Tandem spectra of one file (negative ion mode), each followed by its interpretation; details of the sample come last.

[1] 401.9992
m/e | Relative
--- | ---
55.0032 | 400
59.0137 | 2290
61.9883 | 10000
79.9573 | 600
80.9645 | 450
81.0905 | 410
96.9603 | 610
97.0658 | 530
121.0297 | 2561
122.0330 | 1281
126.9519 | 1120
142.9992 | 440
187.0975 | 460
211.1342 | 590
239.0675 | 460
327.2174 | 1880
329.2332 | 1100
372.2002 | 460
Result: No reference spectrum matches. Ranked ion formulas (unconfirmed): C14H13ClN3O5S2- (53% of fragment height). Small ions: 97.0658 C6H9O-, 59.0137 C2H3O2-. Collision energy 27.5.

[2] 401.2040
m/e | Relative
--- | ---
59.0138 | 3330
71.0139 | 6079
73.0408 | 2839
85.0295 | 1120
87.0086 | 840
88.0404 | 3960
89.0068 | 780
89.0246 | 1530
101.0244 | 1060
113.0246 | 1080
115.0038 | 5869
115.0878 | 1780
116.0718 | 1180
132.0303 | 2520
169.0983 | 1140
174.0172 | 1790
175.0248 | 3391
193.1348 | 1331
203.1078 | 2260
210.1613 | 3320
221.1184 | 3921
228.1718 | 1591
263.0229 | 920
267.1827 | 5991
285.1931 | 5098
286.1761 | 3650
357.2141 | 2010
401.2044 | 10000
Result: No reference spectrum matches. Ranked ion formulas (unconfirmed): C17H29N4O7- (94% of fragment height). The first would be C17H30N4O7 as [M-H]-. Under C17H29N4O7-: peaks explained: 357.2141 C16H29N4O5-, 285.1931 C13H25N4O3-, 228.1718 C11H22N3O2-, 221.1184 C13H17O3-, 210.1613 C11H20N3O-, 203.1078 C13H15O2-, 193.1348 C11H17N2O-, 175.0248 C6H7O6-, 169.0983 C8H13N2O2-, 132.0303 C4H6NO4-, 116.0718 C5H10NO2-, 115.0878 C5H11N2O-, 115.0038 C4H3O4-, 113.0246 C5H5O3-, 101.0244 C4H5O3-, 89.0246 C3H5O3-, 88.0404 C3H6NO2-, 87.0086 C3H3O3-, 85.0295 C4H5O2-, 73.0408 C2H5N2O-, 71.0139 C3H3O2-, 59.0138 C2H3O2-. Losses from the precursor: CO2 to 357.2141. Collision energy 27.5.

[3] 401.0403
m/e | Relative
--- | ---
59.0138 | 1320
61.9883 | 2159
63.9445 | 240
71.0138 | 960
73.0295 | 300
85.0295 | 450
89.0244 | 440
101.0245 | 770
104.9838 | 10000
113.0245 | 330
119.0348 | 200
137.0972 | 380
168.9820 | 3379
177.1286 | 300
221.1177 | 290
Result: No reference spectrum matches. Formula: undetermined. Small ions: 101.0245 C4H5O3-, 71.0138 C3H3O2-, 59.0138 C2H3O2-. Collision energy 27.5.

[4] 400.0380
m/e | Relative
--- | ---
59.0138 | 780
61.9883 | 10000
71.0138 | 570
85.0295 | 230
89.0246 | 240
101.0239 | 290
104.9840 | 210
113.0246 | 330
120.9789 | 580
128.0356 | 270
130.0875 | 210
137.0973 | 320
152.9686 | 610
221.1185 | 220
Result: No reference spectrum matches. Ranked ion formulas (unconfirmed): C12H18NO10S2- (84% of fragment height). Small ions: 71.0138 C3H3O2-, 59.0138 C2H3O2-. Collision energy 27.5.

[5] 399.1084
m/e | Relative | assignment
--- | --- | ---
69.9708 | 240 | 
91.0189 | 4580 | 
135.0089 | 10000 | 
136.0121 | 500 | 
153.0195 | 940 | C7H5O4-
Result: Best ion formula, uncertain: C21H19O8-. (p = 0.76). Collision energy 27.5.

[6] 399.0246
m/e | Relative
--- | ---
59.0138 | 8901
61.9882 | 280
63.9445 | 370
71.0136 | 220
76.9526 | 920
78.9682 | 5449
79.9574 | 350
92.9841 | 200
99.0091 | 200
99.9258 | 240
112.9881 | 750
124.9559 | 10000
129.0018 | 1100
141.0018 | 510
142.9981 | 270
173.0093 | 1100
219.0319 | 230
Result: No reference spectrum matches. Formula: undetermined. Small ions: 173.0093 C6H5O6-, 59.0138 C2H3O2-. Collision energy 27.5.

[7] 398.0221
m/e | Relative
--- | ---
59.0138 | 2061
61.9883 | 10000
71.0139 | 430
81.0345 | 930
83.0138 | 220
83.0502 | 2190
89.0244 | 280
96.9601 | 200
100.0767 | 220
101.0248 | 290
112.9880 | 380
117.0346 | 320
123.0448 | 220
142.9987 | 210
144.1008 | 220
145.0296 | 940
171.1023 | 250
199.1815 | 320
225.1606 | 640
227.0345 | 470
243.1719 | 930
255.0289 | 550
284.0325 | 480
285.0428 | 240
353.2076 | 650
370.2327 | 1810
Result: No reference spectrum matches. Ranked ion formulas (unconfirmed): C15H13ClN3O6S- (73% of fragment height). Small ions: 83.0502 C5H7O-, 81.0345 C5H5O-, 59.0138 C2H3O2-. Collision energy 27.5.

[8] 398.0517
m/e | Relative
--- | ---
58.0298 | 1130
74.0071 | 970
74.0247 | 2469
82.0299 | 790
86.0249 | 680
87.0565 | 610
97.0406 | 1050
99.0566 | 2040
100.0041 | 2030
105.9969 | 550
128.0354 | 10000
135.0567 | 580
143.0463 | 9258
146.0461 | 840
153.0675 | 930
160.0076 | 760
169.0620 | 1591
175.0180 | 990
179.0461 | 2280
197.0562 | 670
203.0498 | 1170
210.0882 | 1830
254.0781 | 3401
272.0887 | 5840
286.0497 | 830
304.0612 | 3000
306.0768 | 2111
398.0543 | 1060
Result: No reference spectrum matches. Formula: undetermined. Small ions: 169.0620 C7H9N2O3-, 153.0675 C7H9N2O2-, 146.0461 C5H8NO4-, 143.0463 C5H7N2O3-, 128.0354 C5H6NO3-, 100.0041 C3H2NO3-, 99.0566 C4H7N2O-, 97.0406 C4H5N2O-, 87.0565 C3H7N2O-, 86.0249 C3H4NO2-, 82.0299 C4H4NO-, 74.0247 C2H4NO2-, 58.0298 C2H4NO-. Collision energy 27.5.

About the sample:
Source given for the study: Allium macrostemon
Instrument: Q Exactive
Study: Reference metabolome of Allium macrostemon, several tissues, redundant spectra removed
